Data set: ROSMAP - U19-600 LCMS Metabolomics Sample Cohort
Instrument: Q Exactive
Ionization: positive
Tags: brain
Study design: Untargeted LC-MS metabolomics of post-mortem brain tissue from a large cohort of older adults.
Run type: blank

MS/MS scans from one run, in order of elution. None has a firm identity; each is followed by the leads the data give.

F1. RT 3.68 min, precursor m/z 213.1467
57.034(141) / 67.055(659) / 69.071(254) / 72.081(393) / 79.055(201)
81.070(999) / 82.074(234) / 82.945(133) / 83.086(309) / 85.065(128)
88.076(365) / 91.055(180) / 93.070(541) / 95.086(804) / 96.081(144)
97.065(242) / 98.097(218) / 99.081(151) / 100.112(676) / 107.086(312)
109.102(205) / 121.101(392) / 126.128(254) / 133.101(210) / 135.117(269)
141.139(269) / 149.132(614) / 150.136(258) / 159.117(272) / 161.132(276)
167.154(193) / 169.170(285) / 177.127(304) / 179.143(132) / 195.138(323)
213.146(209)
Neutral losses: 2 H2O to 177.127. Small ions: 167.154 C10H19N2+, 149.132 C11H17+, 141.139 C8H17N2+, 135.117 C10H15+.

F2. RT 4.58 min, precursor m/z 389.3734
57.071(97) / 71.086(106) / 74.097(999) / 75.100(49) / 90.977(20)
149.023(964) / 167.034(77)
Small ions: 149.023 C8H5O3+, 74.097 C4H12N+.

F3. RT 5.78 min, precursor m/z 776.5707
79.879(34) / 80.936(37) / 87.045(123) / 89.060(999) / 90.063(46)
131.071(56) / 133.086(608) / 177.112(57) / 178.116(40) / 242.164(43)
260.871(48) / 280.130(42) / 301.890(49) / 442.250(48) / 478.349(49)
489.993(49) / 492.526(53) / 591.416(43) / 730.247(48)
Tentative composition C38H82NO14+. Class: Organooxygen compounds. Confidence 0.50.
Peak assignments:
  m/z 177.112 C8H17O4+
  m/z 133.086 C6H13O3+
  m/z 131.071 C6H11O3+
  m/z 89.060 C4H9O2+
  m/z 87.045 C4H7O2+
Ranked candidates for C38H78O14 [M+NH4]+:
  CCCCCCCCCCCCOCCOCCOCCOCCOCCOCCOCCOCCOCCOCCOCCOCCOCCO, p=0.42
  something else, p=0.58

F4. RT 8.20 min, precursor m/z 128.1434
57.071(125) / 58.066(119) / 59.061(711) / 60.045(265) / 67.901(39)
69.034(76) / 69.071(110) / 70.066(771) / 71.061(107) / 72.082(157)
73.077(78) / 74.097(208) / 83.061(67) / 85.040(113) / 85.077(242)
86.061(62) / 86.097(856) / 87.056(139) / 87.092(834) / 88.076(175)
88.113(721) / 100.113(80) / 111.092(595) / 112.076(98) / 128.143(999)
Likely formula C8H17N ([M+H]+, ion C8H18N+).
